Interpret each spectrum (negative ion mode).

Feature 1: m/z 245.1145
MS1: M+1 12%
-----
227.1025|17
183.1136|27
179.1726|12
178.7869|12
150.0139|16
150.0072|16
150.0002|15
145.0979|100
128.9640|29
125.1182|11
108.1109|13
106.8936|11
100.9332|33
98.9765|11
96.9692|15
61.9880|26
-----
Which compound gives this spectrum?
Losses from the precursor: H2O to 227.1025. Tentative composition C10H17N2O5-. Some main peaks are unassigned, so the spectrum may be mixed. Elutes at 67 s. Collision energy 35.

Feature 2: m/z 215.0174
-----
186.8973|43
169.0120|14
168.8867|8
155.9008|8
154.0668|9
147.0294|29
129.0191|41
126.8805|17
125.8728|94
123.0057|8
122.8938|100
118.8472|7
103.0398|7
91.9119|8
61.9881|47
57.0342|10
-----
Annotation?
Composition C6H8NaO7-; not identified further. Another ion of the same compound would help confirm this. Some main peaks are unassigned, so the spectrum may be mixed. The spectrum may be mixed. Elutes at 89 s. Collision energy 35.

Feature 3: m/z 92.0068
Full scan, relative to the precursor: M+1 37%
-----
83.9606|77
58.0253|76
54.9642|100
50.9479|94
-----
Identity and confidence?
Likely inorganic or metal-containing ion. Estimated probability 0.65. Elutes at 94 s. Collision energy 35.

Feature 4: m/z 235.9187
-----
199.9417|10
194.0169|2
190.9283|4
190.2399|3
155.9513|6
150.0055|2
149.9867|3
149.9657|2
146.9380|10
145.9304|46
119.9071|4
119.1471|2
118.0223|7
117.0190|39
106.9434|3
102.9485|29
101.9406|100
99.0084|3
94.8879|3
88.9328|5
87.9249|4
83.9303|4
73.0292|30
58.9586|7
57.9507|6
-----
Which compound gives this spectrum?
Likely inorganic or metal-containing ion. Estimated probability 0.65. The spectrum may be mixed. Elutes at 134 s. Collision energy 35.

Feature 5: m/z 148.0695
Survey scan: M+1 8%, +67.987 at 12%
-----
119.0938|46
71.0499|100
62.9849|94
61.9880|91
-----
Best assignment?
Tentative composition C6H11O4-. The selected precursor is its M+1 isotope peak. Elutes at 237 s. Collision energy 35.

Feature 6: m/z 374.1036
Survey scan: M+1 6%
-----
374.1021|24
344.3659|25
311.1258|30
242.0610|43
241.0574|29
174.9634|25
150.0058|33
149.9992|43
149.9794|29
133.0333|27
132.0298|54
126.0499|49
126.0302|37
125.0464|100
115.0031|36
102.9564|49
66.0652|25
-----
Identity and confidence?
Losses from the precursor: C5H8O4 to 242.0610. Tentative composition C13H17N4O9-. The selected precursor is its M+1 isotope peak. Elutes at 245 s. Collision energy 35.

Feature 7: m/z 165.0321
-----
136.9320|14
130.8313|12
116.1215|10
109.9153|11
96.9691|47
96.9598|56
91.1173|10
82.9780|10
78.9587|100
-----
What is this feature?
Losses from the precursor: C5H8 to 96.9691. Tentative composition C5H10O4P-. This spectrum alone may not be enough to confirm it. Estimated probability 0.84. The spectrum may be mixed. Elutes at 270 s. Collision energy 35.

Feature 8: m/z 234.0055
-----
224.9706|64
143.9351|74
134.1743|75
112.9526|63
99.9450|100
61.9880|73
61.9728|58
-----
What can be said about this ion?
Likely inorganic or metal-containing ion. Estimated probability 0.65. The spectrum may be mixed. Elutes at 314 s. Collision energy 35.

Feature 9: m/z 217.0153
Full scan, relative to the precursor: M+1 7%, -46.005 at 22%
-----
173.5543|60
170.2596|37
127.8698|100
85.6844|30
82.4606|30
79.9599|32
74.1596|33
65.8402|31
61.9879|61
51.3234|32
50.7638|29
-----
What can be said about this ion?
Tentative composition C6H10NaO5S-. Another ion of the same compound would help confirm this. Some main peaks are unassigned, so the spectrum may be mixed. Elutes at 314 s. Collision energy 35.

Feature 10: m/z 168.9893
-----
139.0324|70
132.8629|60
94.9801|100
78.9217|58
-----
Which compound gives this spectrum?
Likely inorganic or metal-containing ion. Estimated probability 0.65. Elutes at 437 s. Collision energy 35.

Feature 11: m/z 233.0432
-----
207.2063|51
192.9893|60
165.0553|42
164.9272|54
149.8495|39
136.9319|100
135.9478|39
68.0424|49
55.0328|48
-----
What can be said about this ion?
Composition C10H10NaO5-; not identified further. Another ion of the same compound would help confirm this. Some main peaks are unassigned, so the spectrum may be mixed. The spectrum may be mixed. Elutes at 456 s. Collision energy 35.

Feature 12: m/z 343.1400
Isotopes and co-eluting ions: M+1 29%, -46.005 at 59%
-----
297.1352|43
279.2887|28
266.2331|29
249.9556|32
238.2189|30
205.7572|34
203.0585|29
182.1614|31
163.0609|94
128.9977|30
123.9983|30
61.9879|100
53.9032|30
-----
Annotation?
Tentative composition C16H23O8-. Some main peaks are unassigned, so the spectrum may be mixed. Elutes at 495 s. Collision energy 35.

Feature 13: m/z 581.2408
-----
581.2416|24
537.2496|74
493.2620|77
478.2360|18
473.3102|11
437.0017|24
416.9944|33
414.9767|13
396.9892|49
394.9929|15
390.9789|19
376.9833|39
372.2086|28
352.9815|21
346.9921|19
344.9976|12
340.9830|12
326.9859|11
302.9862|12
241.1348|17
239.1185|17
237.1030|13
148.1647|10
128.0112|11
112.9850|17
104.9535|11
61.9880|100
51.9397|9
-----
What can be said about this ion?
Losses from the precursor: CO2 to 537.2496. Tentative composition C33H33N4O6-. The spectrum may be mixed. Elutes at 580 s. Collision energy 35.

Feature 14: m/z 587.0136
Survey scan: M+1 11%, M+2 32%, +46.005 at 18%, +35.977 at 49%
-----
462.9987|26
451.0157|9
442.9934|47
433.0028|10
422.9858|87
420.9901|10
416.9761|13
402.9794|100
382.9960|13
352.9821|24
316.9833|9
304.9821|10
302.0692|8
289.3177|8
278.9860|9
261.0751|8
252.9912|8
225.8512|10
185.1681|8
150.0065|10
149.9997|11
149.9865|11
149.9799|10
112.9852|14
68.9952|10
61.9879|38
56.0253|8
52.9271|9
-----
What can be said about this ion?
Likely inorganic or metal-containing ion. Estimated probability 0.80. Elutes at 586 s. Collision energy 35.

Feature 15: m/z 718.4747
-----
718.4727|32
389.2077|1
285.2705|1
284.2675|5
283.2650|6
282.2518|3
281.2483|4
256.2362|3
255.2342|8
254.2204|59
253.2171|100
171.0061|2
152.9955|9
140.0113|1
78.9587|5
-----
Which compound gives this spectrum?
Tentative composition C38H70O10P-. Elutes at 633 s. Collision energy 35.

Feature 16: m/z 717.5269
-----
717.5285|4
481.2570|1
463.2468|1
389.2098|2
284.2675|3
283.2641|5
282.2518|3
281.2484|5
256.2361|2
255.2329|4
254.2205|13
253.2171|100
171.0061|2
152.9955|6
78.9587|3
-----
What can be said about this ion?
A weak lead: PE 34:1, C39H76NO8P, [M-H]-. The selected precursor is its M+1 isotope peak. Estimated probability 0.51. The spectrum may be mixed. Elutes at 635 s. Collision energy 35.

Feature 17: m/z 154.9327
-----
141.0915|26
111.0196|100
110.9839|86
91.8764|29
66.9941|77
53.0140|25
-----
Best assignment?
No confident match or formula. The spectrum may be mixed. Elutes at 732 s. Collision energy 35.

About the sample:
Organism or sample type: Vibrio cholerae
MS platform: Thermo Fusion Orbitrap
Material: bacterial cells
Strain: N16961 background
Method: rp neg
Sample: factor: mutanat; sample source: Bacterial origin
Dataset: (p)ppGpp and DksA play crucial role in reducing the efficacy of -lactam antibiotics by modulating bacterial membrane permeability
